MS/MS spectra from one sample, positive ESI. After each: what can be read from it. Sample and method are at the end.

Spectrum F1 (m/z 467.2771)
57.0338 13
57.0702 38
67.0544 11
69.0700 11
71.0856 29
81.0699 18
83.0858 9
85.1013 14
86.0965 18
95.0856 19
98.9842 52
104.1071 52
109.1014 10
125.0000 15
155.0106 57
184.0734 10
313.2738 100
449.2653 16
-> Losses from the precursor: H2O to 449.2653. Fragments with one fitting formula: 109.1014 C8H13+, 104.1071 C5H14NO+, 95.0856 C7H11+, 86.0965 C5H12N+, 85.1013 C6H13+, 83.0858 C6H11+, 81.0699 C6H9+, 71.0856 C5H11+, 69.0700 C5H9+, 67.0544 C5H7+, 57.0702 C4H9+, 57.0338 C3H5O+. Often a marker: 104.1071 (choline); isomers are possible. tR 7.2 min.

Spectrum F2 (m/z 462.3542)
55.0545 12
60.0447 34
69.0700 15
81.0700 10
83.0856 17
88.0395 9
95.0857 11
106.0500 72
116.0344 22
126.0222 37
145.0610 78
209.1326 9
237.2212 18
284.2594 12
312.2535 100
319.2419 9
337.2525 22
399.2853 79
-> Ranked ion formulas (unconfirmed): C23H48N3O6+ (83% of fragment height). Fragments with one fitting formula: 145.0610 C5H9N2O3+, 116.0344 C4H6NO3+, 106.0500 C3H8NO3+, 95.0857 C7H11+, 88.0395 C3H6NO2+, 83.0856 C6H11+, 81.0700 C6H9+, 69.0700 C5H9+, 60.0447 C2H6NO+, 55.0545 C4H7+. tR 7.2 min.

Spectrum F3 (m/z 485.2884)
55.0546 4
57.0338 8 C3H5O+
57.0702 30 C4H9+
67.0544 6 C5H7+
69.0700 7 C5H9+
70.0652 3
71.0856 18 C5H11+
81.0701 7 C6H9+
83.0858 5 C6H11+
84.0807 5
85.1013 10 C6H13+
95.0856 12 C7H11+
98.9843 18 H4O4P+
109.1014 5 C8H13+
155.0107 10 C3H8O5P+
313.2737 100 C19H37O3+
449.2672 6 C22H42O7P+ loss of 2 H2O
-> A weak lead: LPG 16:0, C22H45O9P, [M+H]+. Estimated probability 0.67. tR 7.2 min.

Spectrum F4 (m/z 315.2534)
55.0545 25 C4H7+
67.0543 62 C5H7+
69.0700 39 C5H9+
79.0544 25 C6H7+
81.0700 100 C6H9+
93.0700 29 C7H9+
95.0856 89 C7H11+
97.1012 17 C7H13+
107.0858 21 C8H11+
109.1013 40 C8H13+
121.1014 31 C9H13+
123.1171 22 C9H15+
135.1172 18 C10H15+
139.1119 12 C9H15O+
203.1275 28 C10H19O4+
261.2215 20 C18H29O+ loss of 3 H2O
279.2323 62 C18H31O2+ loss of 2 H2O
297.2424 15 C18H33O3+ loss of H2O
-> A weak lead: FA 18:1;O2, C18H34O4, [M+H]+. Estimated probability 0.55. tR 7.2 min.

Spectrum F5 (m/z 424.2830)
55.0545 16 C4H7+
56.0497 7 C3H6N+
60.0810 6 C3H10N+
67.0544 8 C5H7+
69.0699 13 C5H9+
70.0652 5 C4H8N+
81.0701 7 C6H9+
83.0855 5 C6H11+
84.0808 25 C5H10N+
85.0285 40 C4H5O2+
97.1014 5 C7H13+
98.9843 7 H4O4P+
155.0108 6 C3H8O5P+
252.2686 100 C17H34N+
270.2790 51 C17H36NO+
350.2454 8 C17H37NO4P+ loss of C3H6O2
406.2713 33 C20H41NO5P+ loss of H2O
424.2820 63 C20H43NO6P+ precursor
-> A weak lead: LPE O-15:1, C20H42NO6P, [M+H]+. Estimated probability 0.68. tR 7.3 min.

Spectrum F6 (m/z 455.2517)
55.0544 7 C4H7+
57.0338 12 C3H5O+
57.0702 17 C4H9+
58.0655 30 C3H8N+
71.0856 9 C5H11+
81.0698 9 C6H9+
83.0856 11 C6H11+
86.0965 8 C5H12N+
95.0854 14 C7H11+
98.9843 54 C2H4KO2+
104.1072 20 C5H14NO+
155.0106 61 C5H8KO3+
173.0215 13 C5H10KO4+
175.0756 11 C11H11O2+
229.0473 10 C8H14KO5+
313.2753 25
314.2762 18
455.2517 100 C21H40KN2O6+ precursor
-> C21H40KN2O6+; most likely C21H40N2O6 as [M+K]+. No structure assigned. This ion alone may not settle the call. Estimated probability 0.70. tR 7.2 min.

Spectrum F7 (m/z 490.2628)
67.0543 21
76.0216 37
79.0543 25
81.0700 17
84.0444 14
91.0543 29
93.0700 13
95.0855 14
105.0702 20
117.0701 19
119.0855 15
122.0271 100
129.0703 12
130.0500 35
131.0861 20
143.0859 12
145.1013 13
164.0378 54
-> Ranked ion formulas (unconfirmed): C27H40NO5S+ (100% of fragment height). Assuming C27H40NO5S+: assigned ions: 164.0378 C5H10NO3S+, 145.1013 C11H13+, 143.0859 C11H11+, 131.0861 C10H11+, 130.0500 C5H8NO3+, 129.0703 C10H9+, 122.0271 C3H8NO2S+, 119.0855 C9H11+, 117.0701 C9H9+, 105.0702 C8H9+, 95.0855 C7H11+, 93.0700 C7H9+, 91.0543 C7H7+, 84.0444 C4H6NO+, 81.0700 C6H9+, 79.0543 C6H7+, 76.0216 C2H6NS+, 67.0543 C5H7+. tR 7.4 min.

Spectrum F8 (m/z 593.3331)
120.0811 4
138.0914 3
180.1021 59 C10H14NO2+
227.1181 4
241.1334 3
242.1409 5
273.1596 12 C16H21N2O2+
299.1395 4 C17H19N2O3+
301.1549 100 C17H21N2O3+
302.1584 7
305.1852 4 C17H25N2O3+
467.2385 4
593.3271 4 C33H45N4O6+ precursor
-> C33H45N4O6+; most likely C33H44N4O6 as [M+H]+. No structure assigned. Estimated probability 0.86. tR 7.2 min.
Ranked candidates for C33H44N4O6 [M+H]+: Urobilinogen, CCC1=C(C)C(Cc2[nH]c(Cc3[nH]c(CC4NC(=O)C(C)=C4CC)c(C)c3CCC(=O)O)c(CCC(=O)O)c2C)NC1=O, p=30% | not listed, p=70%

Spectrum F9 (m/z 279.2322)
55.0546 8 C4H7+
67.0544 36 C5H7+
69.0700 12 C5H9+
79.0543 11 C6H7+
81.0700 44 C6H9+
83.0856 8 C6H11+
93.0700 12 C7H9+
95.0856 38 C7H11+
107.0856 10 C8H11+
109.1014 16 C8H13+
121.1014 9 C9H13+
123.1170 7 C9H15+
135.1171 6 C10H15+
173.0517 13
201.0466 52
219.0571 100
261.2214 10 C18H29O+ loss of H2O
279.2319 35 C18H31O2+ precursor
-> The ion is C18H31O2+. Estimated probability 1.00. tR 7.2 min.

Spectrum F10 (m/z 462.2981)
55.0546 39 C4H7+
67.0544 52 C5H7+
79.0543 30 C6H7+
81.0700 58 C6H9+
93.0699 34 C7H9+
95.0858 40 C7H11+
106.0500 34 C3H8NO3+
119.0858 26 C9H11+
126.0221 51
145.0609 34
165.0913 71 C10H13O2+
290.2840 61 C20H36N+
308.2948 100 C20H38NO+
312.2536 63 C18H34NO3+
337.2521 34
399.2841 53
444.2876 60 C23H43NO5P+ loss of H2O
462.2959 97 C23H45NO6P+ precursor
-> Ion formula probably C23H45NO6P+. This ion alone may not settle the call. Estimated probability 0.56. tR 7.4 min.

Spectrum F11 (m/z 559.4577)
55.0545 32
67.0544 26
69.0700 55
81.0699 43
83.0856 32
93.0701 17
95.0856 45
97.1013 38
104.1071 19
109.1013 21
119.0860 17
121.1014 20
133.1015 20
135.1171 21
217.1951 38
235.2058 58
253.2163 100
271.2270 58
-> Fragments with one fitting formula: 135.1171 C10H15+, 133.1015 C10H13+, 121.1014 C9H13+, 119.0860 C9H11+, 109.1013 C8H13+, 104.1071 C5H14NO+, 97.1013 C7H13+, 95.0856 C7H11+, 93.0701 C7H9+, 83.0856 C6H11+, 81.0699 C6H9+, 69.0700 C5H9+, 67.0544 C5H7+, 55.0545 C4H7+. Often a marker: 104.1071 (choline); isomers are possible. tR 7.2 min.

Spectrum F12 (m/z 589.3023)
120.0812 4
124.0759 11 C7H10NO+
138.0916 5 C8H12NO+
180.1021 59 C10H14NO2+
211.1214 3
225.1033 4 C14H13N2O+
239.1181 6 C15H15N2O+
240.1264 4
271.1437 4
297.1235 14 C17H17N2O3+
298.1269 4
299.1392 100 C17H19N2O3+
301.1549 11 C17H21N2O3+
303.1705 29 C17H23N2O3+
464.2184 22 C26H30N3O5+
465.2221 13
589.3004 4 C33H41N4O6+ precursor
-> Tentatively C=CC1=C(C)C(Cc2[nH]c(Cc3[nH]c(C=C4NC(=O)C(C)=C4CC)c(C)c3CCC(=O)O)c(CCC(=O)O)c2C)NC1=O or a related isomer (C33H40N4O6, [M+H]+). Class: Tetrapyrroles and derivatives. Estimated probability 0.51. tR 7.3 min.

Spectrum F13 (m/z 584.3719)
60.0810 11 C3H10N+
71.0730 4
86.0965 28 C5H12N+
104.1071 100 C5H14NO+
124.9999 14 C2H6O4P+
184.0735 14 C5H15NO4P+
584.3705 24 C31H55NO7P+ precursor
-> Ion formula probably C31H55NO7P+. Estimated probability 0.78. tR 7.1 min.

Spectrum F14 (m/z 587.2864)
94.0653 4
104.1071 3
120.0809 4
122.0602 7 C7H8NO+
138.0916 4
180.1021 43 C10H14NO2+
211.1228 3
212.1301 4
225.1024 6 C14H13N2O+
239.1178 5 C15H15N2O+
240.1260 4
257.1281 3
271.1440 4
297.1237 11 C17H17N2O3+
299.1392 100 C17H19N2O3+
301.1548 28 C17H21N2O3+
464.2180 16 C26H30N3O5+
465.2217 9
-> C33H39N4O6+; most likely C33H38N4O6 as [M+H]+. No structure assigned. Estimated probability 0.81. tR 7.1 min.
Ranked candidates for C33H38N4O6 [M+H]+: C=CC1=C(C)C(=Cc2[nH]c(Cc3[nH]c(CC4NC(=O)C(C)=C4C=C)c(C)c3CCC(=O)O)c(CCC(=O)O)c2C)NC1=O, p=46% | C=CC1=C(C)C(=Cc2[nH]c(Cc3[nH]c(CC4NC(=O)C(C)=C4C=C)c(C)c3CCOC=O)c(CCC(=O)O)c2C)NC1=O, p=4% | C=CC1=C(C)C(Cc2[nH]c(C3CC(=O)c4c3[nH]c(Cc3[nH]c(C=O)c(C)c3CCO)c4C)c(CCC(=O)O)c2C)NC1=O, p=3% | not listed, p=47%

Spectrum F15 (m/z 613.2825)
81.0700 11 C6H9+
95.0856 11 C7H11+
119.0858 11 C9H11+
126.0221 67 C2H8NO3S+
145.1014 11 C11H13+
157.1014 13 C12H13+
159.1172 14 C12H15+
199.1483 13 C15H19+
208.0641 15 C7H14NO4S+
209.1326 20
213.1634 11 C16H21+
227.1432 19 C16H19O+
319.2420 19
337.2527 34
462.2673 100
480.2778 55
498.2881 41
516.2986 19 C26H46NO7S+ loss of H3NO3S
-> The ion is C26H49N2O10S2+. Estimated probability 0.97. tR 7.2 min.

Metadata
Source: Mus musculus
MS platform: Q Exactive
Study design: Fecal metabolomes of mice made hyperglycemic with streptozotocin or given a sham vehicle, then treated with antibiotic. The study asks how hyperglycemia affects gut metabolome resilience to antibiotic treatment.
Strain: C57BL/6J
Method: Q Exactive
Material: feces
Data set: Hyperglycemic Gut Antibiotic Resilience
Accession: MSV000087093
